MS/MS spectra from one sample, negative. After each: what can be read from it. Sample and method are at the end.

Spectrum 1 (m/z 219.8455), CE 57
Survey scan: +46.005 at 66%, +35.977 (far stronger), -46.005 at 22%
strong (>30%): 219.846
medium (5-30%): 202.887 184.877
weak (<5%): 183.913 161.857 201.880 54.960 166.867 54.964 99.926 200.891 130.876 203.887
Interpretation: Likely inorganic or metal-containing ion. It comes off at 405 s.

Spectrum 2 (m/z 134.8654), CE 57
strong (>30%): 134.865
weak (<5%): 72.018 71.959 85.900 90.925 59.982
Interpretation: Likely inorganic or metal-containing ion. It comes off at 364 s.

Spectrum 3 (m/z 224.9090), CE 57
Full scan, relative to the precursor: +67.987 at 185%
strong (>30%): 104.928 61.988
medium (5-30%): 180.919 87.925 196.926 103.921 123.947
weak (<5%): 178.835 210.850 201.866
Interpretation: Likely inorganic or metal-containing ion. It comes off at 76 s.

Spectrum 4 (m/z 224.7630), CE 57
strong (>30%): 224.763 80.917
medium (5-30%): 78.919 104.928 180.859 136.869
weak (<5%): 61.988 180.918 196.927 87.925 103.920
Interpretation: Likely inorganic or metal-containing ion. It comes off at 257 s.

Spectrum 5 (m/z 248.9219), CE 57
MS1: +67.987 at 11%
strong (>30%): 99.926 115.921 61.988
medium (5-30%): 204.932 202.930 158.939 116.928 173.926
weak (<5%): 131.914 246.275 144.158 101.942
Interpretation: Likely inorganic or metal-containing ion. It comes off at 495 s.

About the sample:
Study organism: Eggerthella lenta
Mass spectrometer: Thermo Q Exactive HF hybrid Orbitrap
This injection: strain: 2243; material: Bacterial culture supernatant; time: 56; arg group: HR; time point: TP4
Project: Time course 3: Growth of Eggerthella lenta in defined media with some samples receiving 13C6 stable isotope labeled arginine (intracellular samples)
